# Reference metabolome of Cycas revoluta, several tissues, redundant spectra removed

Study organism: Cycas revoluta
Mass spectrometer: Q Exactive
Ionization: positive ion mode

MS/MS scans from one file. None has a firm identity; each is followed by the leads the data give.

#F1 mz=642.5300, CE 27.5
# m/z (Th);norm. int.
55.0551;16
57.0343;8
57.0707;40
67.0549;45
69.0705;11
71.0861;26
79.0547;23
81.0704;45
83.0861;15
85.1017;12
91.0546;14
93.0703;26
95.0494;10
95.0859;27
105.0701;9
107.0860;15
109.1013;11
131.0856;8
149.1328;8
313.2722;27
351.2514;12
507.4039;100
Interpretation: Fragments with one fitting formula: 149.1328 C11H17+, 131.0856 C10H11+, 109.1013 C8H13+, 107.0860 C8H11+, 105.0701 C8H9+, 95.0859 C7H11+, 95.0494 C6H7O+, 93.0703 C7H9+, 91.0546 C7H7+, 85.1017 C6H13+, 83.0861 C6H11+, 81.0704 C6H9+, 79.0547 C6H7+, 71.0861 C5H11+, 69.0705 C5H9+, 67.0549 C5H7+.

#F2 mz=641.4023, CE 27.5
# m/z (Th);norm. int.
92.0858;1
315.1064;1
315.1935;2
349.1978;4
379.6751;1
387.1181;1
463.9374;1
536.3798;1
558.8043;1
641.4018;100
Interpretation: Tentative composition C36H58NaO8+. Estimated probability 0.52.
Possible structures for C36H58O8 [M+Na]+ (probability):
Vitalboside A, CC1(C)CCC2(C(=O)O)CCC3(C)C(=CCC4C5(C)CCC(OC6OC(CO)C(O)C(O)C6O)C(C)(C)C5CCC43C)C2C1, p=11%
something else, p=89%
Peaks:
m/z 641.4018 C36H58NaO8+ (precursor)
m/z 349.1978 C18H30NaO5+
m/z 315.1935 C18H28NaO3+

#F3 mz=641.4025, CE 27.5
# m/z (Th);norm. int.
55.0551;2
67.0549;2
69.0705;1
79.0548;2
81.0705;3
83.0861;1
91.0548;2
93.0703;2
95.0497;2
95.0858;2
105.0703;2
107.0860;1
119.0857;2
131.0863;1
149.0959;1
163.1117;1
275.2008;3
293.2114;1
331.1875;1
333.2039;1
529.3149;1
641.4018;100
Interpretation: Tentative composition C36H58NaO8+. Estimated probability 0.56.
Peaks:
m/z 641.4018 C36H58NaO8+ (precursor)
m/z 333.2039 C18H30NaO4+
m/z 331.1875 C18H28NaO4+
m/z 293.2114 C18H29O3+
m/z 275.2008 C18H27O2+
m/z 163.1117 C11H15O+
m/z 149.0959 C10H13O+
m/z 131.0863 C10H11+
m/z 119.0857 C9H11+
m/z 107.0860 C8H11+
m/z 105.0703 C8H9+
m/z 95.0858 C7H11+
m/z 95.0497 C6H7O+
m/z 93.0703 C7H9+
m/z 91.0548 C7H7+
m/z 83.0861 C6H11+
m/z 81.0705 C6H9+
m/z 79.0548 C6H7+
m/z 69.0705 C5H9+
m/z 67.0549 C5H7+
m/z 55.0551 C4H7+

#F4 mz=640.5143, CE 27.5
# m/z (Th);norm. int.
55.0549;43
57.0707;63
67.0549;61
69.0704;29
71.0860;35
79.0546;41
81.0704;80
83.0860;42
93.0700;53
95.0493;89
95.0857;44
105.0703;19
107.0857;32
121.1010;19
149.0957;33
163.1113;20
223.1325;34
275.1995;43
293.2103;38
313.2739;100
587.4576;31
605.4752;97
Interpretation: Tentative composition C37H70NO7+.
Peaks:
m/z 313.2739 C19H37O3+
m/z 293.2103 C18H29O3+
m/z 223.1325 C13H19O3+
m/z 163.1113 C11H15O+
m/z 149.0957 C10H13O+
m/z 121.1010 C9H13+
m/z 107.0857 C8H11+
m/z 105.0703 C8H9+
m/z 95.0857 C7H11+
m/z 95.0493 C6H7O+
m/z 93.0700 C7H9+
m/z 83.0860 C6H11+
m/z 81.0704 C6H9+
m/z 79.0546 C6H7+
m/z 71.0860 C5H11+
m/z 69.0704 C5H9+
m/z 67.0549 C5H7+
m/z 57.0707 C4H9+
m/z 55.0549 C4H7+

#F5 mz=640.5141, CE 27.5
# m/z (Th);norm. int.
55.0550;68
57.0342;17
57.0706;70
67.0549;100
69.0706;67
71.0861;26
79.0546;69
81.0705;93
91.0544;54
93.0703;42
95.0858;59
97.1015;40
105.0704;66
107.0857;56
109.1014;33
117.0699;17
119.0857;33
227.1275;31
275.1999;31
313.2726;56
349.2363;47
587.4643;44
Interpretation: Fragments with one fitting formula: 119.0857 C9H11+, 117.0699 C9H9+, 109.1014 C8H13+, 107.0857 C8H11+, 105.0704 C8H9+, 97.1015 C7H13+, 95.0858 C7H11+, 93.0703 C7H9+, 91.0544 C7H7+, 81.0705 C6H9+, 79.0546 C6H7+, 71.0861 C5H11+, 69.0706 C5H9+, 67.0549 C5H7+, 57.0342 C3H5O+. Possible markers: 91.0544 (benzyl or tropylium).

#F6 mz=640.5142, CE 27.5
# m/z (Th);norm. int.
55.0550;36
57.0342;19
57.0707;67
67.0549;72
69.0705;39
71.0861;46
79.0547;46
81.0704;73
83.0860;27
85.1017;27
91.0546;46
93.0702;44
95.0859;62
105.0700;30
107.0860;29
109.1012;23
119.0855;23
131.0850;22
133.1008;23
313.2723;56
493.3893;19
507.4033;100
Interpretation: Ion C37H70NO7+, likely [M+NH4]+ of C37H66O7; structure open. Estimated probability 0.73.
Peaks:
m/z 507.4033 C31H55O5+
m/z 493.3893 C30H53O5+
m/z 133.1008 C10H13+
m/z 131.0850 C10H11+
m/z 119.0855 C9H11+
m/z 109.1012 C8H13+
m/z 107.0860 C8H11+
m/z 105.0700 C8H9+
m/z 95.0859 C7H11+
m/z 93.0702 C7H9+
m/z 91.0546 C7H7+
m/z 85.1017 C6H13+
m/z 83.0860 C6H11+
m/z 81.0704 C6H9+
m/z 79.0547 C6H7+
m/z 71.0861 C5H11+
m/z 69.0705 C5H9+
m/z 67.0549 C5H7+
m/z 57.0707 C4H9+
m/z 57.0342 C3H5O+
m/z 55.0550 C4H7+

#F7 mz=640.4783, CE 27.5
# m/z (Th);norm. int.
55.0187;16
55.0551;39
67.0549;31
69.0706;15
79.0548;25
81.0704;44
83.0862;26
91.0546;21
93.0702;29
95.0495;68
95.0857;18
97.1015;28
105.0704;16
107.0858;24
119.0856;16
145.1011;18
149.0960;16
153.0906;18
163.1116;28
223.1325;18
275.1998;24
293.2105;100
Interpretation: Ion C36H66NO8+, likely [M+NH4]+ of C36H62O8; structure open. Estimated probability 0.79.
Peaks:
m/z 293.2105 C18H29O3+
m/z 275.1998 C18H27O2+
m/z 223.1325 C13H19O3+
m/z 163.1116 C11H15O+
m/z 153.0906 C9H13O2+
m/z 149.0960 C10H13O+
m/z 145.1011 C11H13+
m/z 119.0856 C9H11+
m/z 107.0858 C8H11+
m/z 105.0704 C8H9+
m/z 97.1015 C7H13+
m/z 95.0857 C7H11+
m/z 95.0495 C6H7O+
m/z 93.0702 C7H9+
m/z 91.0546 C7H7+
m/z 83.0862 C6H11+
m/z 81.0704 C6H9+
m/z 79.0548 C6H7+
m/z 69.0706 C5H9+
m/z 67.0549 C5H7+
m/z 55.0551 C4H7+
m/z 55.0187 C3H3O+

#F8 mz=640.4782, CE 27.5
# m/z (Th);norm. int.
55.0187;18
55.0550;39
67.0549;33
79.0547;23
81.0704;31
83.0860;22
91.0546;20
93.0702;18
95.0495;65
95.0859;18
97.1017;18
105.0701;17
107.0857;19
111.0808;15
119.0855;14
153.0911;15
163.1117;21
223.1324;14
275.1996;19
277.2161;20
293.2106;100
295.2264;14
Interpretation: Ion C36H66NO8+, likely [M+NH4]+ of C36H62O8; structure open. Estimated probability 0.79.
Peaks:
m/z 295.2264 C18H31O3+
m/z 293.2106 C18H29O3+
m/z 277.2161 C18H29O2+
m/z 223.1324 C13H19O3+
m/z 163.1117 C11H15O+
m/z 153.0911 C9H13O2+
m/z 119.0855 C9H11+
m/z 111.0808 C7H11O+
m/z 107.0857 C8H11+
m/z 105.0701 C8H9+
m/z 97.1017 C7H13+
m/z 95.0859 C7H11+
m/z 95.0495 C6H7O+
m/z 93.0702 C7H9+
m/z 91.0546 C7H7+
m/z 83.0860 C6H11+
m/z 81.0704 C6H9+
m/z 79.0547 C6H7+
m/z 67.0549 C5H7+
m/z 55.0550 C4H7+
m/z 55.0187 C3H3O+

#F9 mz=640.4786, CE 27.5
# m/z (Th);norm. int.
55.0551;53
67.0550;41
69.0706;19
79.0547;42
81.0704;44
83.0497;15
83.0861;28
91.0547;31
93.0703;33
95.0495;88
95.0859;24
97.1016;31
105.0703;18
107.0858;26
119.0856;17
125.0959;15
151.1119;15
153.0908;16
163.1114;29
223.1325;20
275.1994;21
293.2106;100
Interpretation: Ion C36H66NO8+, likely [M+NH4]+ of C36H62O8; structure open. Estimated probability 0.79.
Peaks:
m/z 293.2106 C18H29O3+
m/z 223.1325 C13H19O3+
m/z 163.1114 C11H15O+
m/z 153.0908 C9H13O2+
m/z 151.1119 C10H15O+
m/z 125.0959 C8H13O+
m/z 119.0856 C9H11+
m/z 107.0858 C8H11+
m/z 105.0703 C8H9+
m/z 97.1016 C7H13+
m/z 95.0859 C7H11+
m/z 95.0495 C6H7O+
m/z 93.0703 C7H9+
m/z 91.0547 C7H7+
m/z 83.0861 C6H11+
m/z 83.0497 C5H7O+
m/z 81.0704 C6H9+
m/z 79.0547 C6H7+
m/z 69.0706 C5H9+
m/z 67.0550 C5H7+
m/z 55.0551 C4H7+

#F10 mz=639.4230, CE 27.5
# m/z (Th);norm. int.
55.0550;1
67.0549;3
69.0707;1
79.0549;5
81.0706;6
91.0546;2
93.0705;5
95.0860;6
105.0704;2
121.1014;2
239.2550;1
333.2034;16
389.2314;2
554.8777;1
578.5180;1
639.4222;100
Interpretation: Fragments with one fitting formula: 121.1014 C9H13+, 105.0704 C8H9+, 95.0860 C7H11+, 93.0705 C7H9+, 91.0546 C7H7+, 81.0706 C6H9+, 79.0549 C6H7+, 67.0549 C5H7+. Ranked ion formulas (unconfirmed): C37H60NaO7+, score 0.27.

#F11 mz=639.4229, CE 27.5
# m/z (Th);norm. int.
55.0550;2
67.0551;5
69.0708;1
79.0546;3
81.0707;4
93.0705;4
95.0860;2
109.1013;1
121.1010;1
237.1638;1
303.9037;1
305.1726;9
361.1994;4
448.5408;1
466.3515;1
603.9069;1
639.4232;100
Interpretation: Tentative composition C37H60NaO7+. Estimated probability 0.51.
Peaks:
m/z 639.4232 C37H60NaO7+ (precursor)
m/z 361.1994 C19H30NaO5+
m/z 305.1726 C16H26NaO4+
m/z 237.1638 C18H21+
m/z 121.1010 C9H13+
m/z 109.1013 C8H13+
m/z 95.0860 C7H11+
m/z 93.0705 C7H9+
m/z 81.0707 C6H9+
m/z 79.0546 C6H7+
m/z 69.0708 C5H9+
m/z 67.0551 C5H7+
m/z 55.0550 C4H7+

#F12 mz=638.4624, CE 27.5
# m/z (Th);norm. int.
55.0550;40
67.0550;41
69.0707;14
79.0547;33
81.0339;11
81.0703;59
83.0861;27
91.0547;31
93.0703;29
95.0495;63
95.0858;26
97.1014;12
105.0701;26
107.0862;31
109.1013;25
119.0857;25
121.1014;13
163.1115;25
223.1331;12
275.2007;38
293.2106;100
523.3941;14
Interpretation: Ion C36H64NO8+, likely [M+NH4]+ of C36H60O8; structure open. Estimated probability 0.74.
Peaks:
m/z 293.2106 C18H29O3+
m/z 275.2007 C18H27O2+
m/z 223.1331 C13H19O3+
m/z 163.1115 C11H15O+
m/z 121.1014 C9H13+
m/z 119.0857 C9H11+
m/z 109.1013 C8H13+
m/z 107.0862 C8H11+
m/z 105.0701 C8H9+
m/z 97.1014 C7H13+
m/z 95.0858 C7H11+
m/z 95.0495 C6H7O+
m/z 93.0703 C7H9+
m/z 91.0547 C7H7+
m/z 83.0861 C6H11+
m/z 81.0703 C6H9+
m/z 81.0339 C5H5O+
m/z 79.0547 C6H7+
m/z 69.0707 C5H9+
m/z 67.0550 C5H7+
m/z 55.0550 C4H7+

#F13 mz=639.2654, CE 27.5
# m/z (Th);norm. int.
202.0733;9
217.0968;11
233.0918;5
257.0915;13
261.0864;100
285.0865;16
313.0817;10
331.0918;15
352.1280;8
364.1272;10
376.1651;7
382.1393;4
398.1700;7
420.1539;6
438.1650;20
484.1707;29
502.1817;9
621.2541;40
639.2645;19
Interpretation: Losses from the precursor: H2O to 621.2541. Ranked ion formulas (unconfirmed): C32H39N4O10+, score 0.23.

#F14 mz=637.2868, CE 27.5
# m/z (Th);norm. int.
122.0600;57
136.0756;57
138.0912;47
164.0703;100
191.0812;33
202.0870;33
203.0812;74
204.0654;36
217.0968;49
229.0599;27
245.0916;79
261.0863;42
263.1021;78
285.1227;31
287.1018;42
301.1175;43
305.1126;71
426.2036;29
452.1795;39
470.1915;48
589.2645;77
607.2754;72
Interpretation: Ion C33H41N4O9+, likely [M+H]+ of C33H40N4O9; structure open. Estimated probability 0.82.
Peaks:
m/z 607.2754 C32H39N4O8+ loss of CH2O
m/z 589.2645 C32H37N4O7+ loss of CH4O2
m/z 470.1915 C24H28N3O7+
m/z 452.1795 C21H28N2O9+•
m/z 426.2036 C23H28N3O5+
m/z 305.1126 C15H17N2O5+
m/z 301.1175 C16H17N2O4+
m/z 287.1018 C15H15N2O4+
m/z 285.1227 C16H17N2O3+
m/z 263.1021 C13H15N2O4+
m/z 261.0863 C13H13N2O4+
m/z 245.0916 C13H13N2O3+
m/z 217.0968 C12H13N2O2+
m/z 204.0654 C11H10NO3+
m/z 203.0812 C11H11N2O2+
m/z 202.0870 C12H12NO2+
m/z 191.0812 C10H11N2O2+
m/z 164.0703 C9H10NO2+
m/z 138.0912 C8H12NO+
m/z 136.0756 C8H10NO+
m/z 122.0600 C7H8NO+

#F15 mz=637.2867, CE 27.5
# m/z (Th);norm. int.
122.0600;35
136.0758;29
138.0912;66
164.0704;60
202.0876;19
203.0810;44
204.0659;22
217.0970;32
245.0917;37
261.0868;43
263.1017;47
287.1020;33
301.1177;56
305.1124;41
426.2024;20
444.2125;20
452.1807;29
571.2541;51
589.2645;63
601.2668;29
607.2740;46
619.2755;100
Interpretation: Ion C33H41N4O9+, likely [M+H]+ of C33H40N4O9; structure open. Estimated probability 0.79.
Peaks:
m/z 619.2755 C33H39N4O8+ loss of H2O
m/z 601.2668 C33H37N4O7+ loss of 2 H2O
m/z 589.2645 C32H37N4O7+ loss of CH4O2
m/z 571.2541 C32H35N4O6+ loss of CH6O3
m/z 452.1807 C24H26N3O6+
m/z 444.2125 C23H30N3O6+
m/z 426.2024 C23H28N3O5+
m/z 305.1124 C15H17N2O5+
m/z 301.1177 C16H17N2O4+
m/z 287.1020 C15H15N2O4+
m/z 261.0868 C13H13N2O4+
m/z 245.0917 C13H13N2O3+
m/z 217.0970 C12H13N2O2+
m/z 204.0659 C11H10NO3+
m/z 203.0810 C11H11N2O2+
m/z 164.0704 C9H10NO2+
m/z 138.0912 C8H12NO+
m/z 136.0758 C8H10NO+
m/z 122.0600 C7H8NO+

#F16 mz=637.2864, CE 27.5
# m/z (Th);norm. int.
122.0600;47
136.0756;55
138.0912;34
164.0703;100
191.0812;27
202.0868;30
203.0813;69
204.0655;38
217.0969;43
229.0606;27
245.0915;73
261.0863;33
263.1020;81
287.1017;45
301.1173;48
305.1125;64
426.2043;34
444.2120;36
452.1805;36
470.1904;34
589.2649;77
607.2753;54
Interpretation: Ion C33H41N4O9+, likely [M+H]+ of C33H40N4O9; structure open. Estimated probability 0.82.
Peaks:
m/z 607.2753 C32H39N4O8+ loss of CH2O
m/z 589.2649 C32H37N4O7+ loss of CH4O2
m/z 452.1805 C24H26N3O6+
m/z 444.2120 C23H30N3O6+
m/z 305.1125 C15H17N2O5+
m/z 301.1173 C16H17N2O4+
m/z 287.1017 C15H15N2O4+
m/z 263.1020 C13H15N2O4+
m/z 261.0863 C13H13N2O4+
m/z 245.0915 C13H13N2O3+
m/z 229.0606 C12H9N2O3+
m/z 217.0969 C12H13N2O2+
m/z 204.0655 C11H10NO3+
m/z 203.0813 C11H11N2O2+
m/z 202.0868 C12H12NO2+
m/z 191.0812 C10H11N2O2+
m/z 164.0703 C9H10NO2+
m/z 138.0912 C8H12NO+
m/z 136.0756 C8H10NO+
m/z 122.0600 C7H8NO+

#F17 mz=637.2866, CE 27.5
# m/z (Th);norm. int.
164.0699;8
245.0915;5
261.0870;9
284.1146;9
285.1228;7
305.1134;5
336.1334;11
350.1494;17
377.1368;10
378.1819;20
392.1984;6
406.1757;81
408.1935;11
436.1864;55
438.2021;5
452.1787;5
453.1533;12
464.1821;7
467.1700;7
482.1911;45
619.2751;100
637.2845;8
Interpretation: Losses from the precursor: H2O to 619.2751. Ranked ion formulas (unconfirmed): C33H41N4O9+, score 0.26.

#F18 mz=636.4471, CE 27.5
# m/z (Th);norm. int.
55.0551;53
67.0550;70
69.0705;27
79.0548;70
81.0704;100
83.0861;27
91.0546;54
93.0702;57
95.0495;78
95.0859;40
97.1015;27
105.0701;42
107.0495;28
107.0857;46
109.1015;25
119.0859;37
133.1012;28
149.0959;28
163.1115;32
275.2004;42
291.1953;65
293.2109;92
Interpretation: Ion C36H62NO8+, likely [M+NH4]+ of C36H58O8; structure open. Estimated probability 0.77.
Peaks:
m/z 293.2109 C18H29O3+
m/z 291.1953 C18H27O3+
m/z 275.2004 C18H27O2+
m/z 163.1115 C11H15O+
m/z 149.0959 C10H13O+
m/z 133.1012 C10H13+
m/z 119.0859 C9H11+
m/z 109.1015 C8H13+
m/z 107.0857 C8H11+
m/z 107.0495 C7H7O+
m/z 105.0701 C8H9+
m/z 97.1015 C7H13+
m/z 95.0859 C7H11+
m/z 95.0495 C6H7O+
m/z 93.0702 C7H9+
m/z 91.0546 C7H7+
m/z 83.0861 C6H11+
m/z 81.0704 C6H9+
m/z 79.0548 C6H7+
m/z 69.0705 C5H9+
m/z 67.0550 C5H7+
m/z 55.0551 C4H7+

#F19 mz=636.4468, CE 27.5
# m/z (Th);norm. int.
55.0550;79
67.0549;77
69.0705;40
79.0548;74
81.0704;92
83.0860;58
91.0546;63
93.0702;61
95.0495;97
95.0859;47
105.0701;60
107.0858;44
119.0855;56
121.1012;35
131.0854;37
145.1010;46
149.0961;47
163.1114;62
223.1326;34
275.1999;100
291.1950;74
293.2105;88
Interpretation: Ion C36H62NO8+, likely [M+NH4]+ of C36H58O8; structure open. Estimated probability 0.77.
Peaks:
m/z 293.2105 C18H29O3+
m/z 291.1950 C18H27O3+
m/z 275.1999 C18H27O2+
m/z 223.1326 C13H19O3+
m/z 163.1114 C11H15O+
m/z 149.0961 C10H13O+
m/z 145.1010 C11H13+
m/z 131.0854 C10H11+
m/z 121.1012 C9H13+
m/z 119.0855 C9H11+
m/z 107.0858 C8H11+
m/z 105.0701 C8H9+
m/z 95.0859 C7H11+
m/z 95.0495 C6H7O+
m/z 93.0702 C7H9+
m/z 91.0546 C7H7+
m/z 83.0860 C6H11+
m/z 81.0704 C6H9+
m/z 79.0548 C6H7+
m/z 69.0705 C5H9+
m/z 67.0549 C5H7+
m/z 55.0550 C4H7+

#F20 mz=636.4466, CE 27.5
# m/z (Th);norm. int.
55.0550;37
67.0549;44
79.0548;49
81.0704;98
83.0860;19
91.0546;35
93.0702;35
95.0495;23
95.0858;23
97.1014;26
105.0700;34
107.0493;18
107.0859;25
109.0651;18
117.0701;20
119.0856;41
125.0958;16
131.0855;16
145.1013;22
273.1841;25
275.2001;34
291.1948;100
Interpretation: Ion C36H62NO8+, likely [M+NH4]+ of C36H58O8; structure open. Estimated probability 0.77.
Peaks:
m/z 291.1948 C18H27O3+
m/z 275.2001 C18H27O2+
m/z 273.1841 C18H25O2+
m/z 145.1013 C11H13+
m/z 131.0855 C10H11+
m/z 125.0958 C8H13O+
m/z 119.0856 C9H11+
m/z 117.0701 C9H9+
m/z 109.0651 C7H9O+
m/z 107.0859 C8H11+
m/z 107.0493 C7H7O+
m/z 105.0700 C8H9+
m/z 97.1014 C7H13+
m/z 95.0858 C7H11+
m/z 95.0495 C6H7O+
m/z 93.0702 C7H9+
m/z 91.0546 C7H7+
m/z 83.0860 C6H11+
m/z 81.0704 C6H9+
m/z 79.0548 C6H7+
m/z 67.0549 C5H7+
m/z 55.0550 C4H7+

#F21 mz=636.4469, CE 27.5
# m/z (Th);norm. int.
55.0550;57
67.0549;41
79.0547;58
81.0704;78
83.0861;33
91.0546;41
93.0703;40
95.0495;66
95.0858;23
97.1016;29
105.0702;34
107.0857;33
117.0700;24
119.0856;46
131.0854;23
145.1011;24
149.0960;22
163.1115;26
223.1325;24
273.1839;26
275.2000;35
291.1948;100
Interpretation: Ion C36H62NO8+, likely [M+NH4]+ of C36H58O8; structure open. Estimated probability 0.77.
Peaks:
m/z 291.1948 C18H27O3+
m/z 275.2000 C18H27O2+
m/z 223.1325 C13H19O3+
m/z 163.1115 C11H15O+
m/z 149.0960 C10H13O+
m/z 145.1011 C11H13+
m/z 131.0854 C10H11+
m/z 119.0856 C9H11+
m/z 117.0700 C9H9+
m/z 107.0857 C8H11+
m/z 105.0702 C8H9+
m/z 97.1016 C7H13+
m/z 95.0858 C7H11+
m/z 95.0495 C6H7O+
m/z 93.0703 C7H9+
m/z 91.0546 C7H7+
m/z 83.0861 C6H11+
m/z 81.0704 C6H9+
m/z 79.0547 C6H7+
m/z 67.0549 C5H7+
m/z 55.0550 C4H7+

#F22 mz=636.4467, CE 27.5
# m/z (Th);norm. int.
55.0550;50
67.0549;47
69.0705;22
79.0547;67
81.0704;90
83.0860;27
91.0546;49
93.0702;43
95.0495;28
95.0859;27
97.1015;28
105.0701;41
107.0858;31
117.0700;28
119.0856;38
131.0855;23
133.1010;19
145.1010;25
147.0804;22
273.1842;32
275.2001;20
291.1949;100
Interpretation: Ion C36H62NO8+, likely [M+NH4]+ of C36H58O8; structure open. Estimated probability 0.77.
Peaks:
m/z 291.1949 C18H27O3+
m/z 275.2001 C18H27O2+
m/z 273.1842 C18H25O2+
m/z 147.0804 C10H11O+
m/z 145.1010 C11H13+
m/z 133.1010 C10H13+
m/z 131.0855 C10H11+
m/z 119.0856 C9H11+
m/z 117.0700 C9H9+
m/z 107.0858 C8H11+
m/z 105.0701 C8H9+
m/z 97.1015 C7H13+
m/z 95.0859 C7H11+
m/z 95.0495 C6H7O+
m/z 93.0702 C7H9+
m/z 91.0546 C7H7+
m/z 83.0860 C6H11+
m/z 81.0704 C6H9+
m/z 79.0547 C6H7+
m/z 69.0705 C5H9+
m/z 67.0549 C5H7+
m/z 55.0550 C4H7+
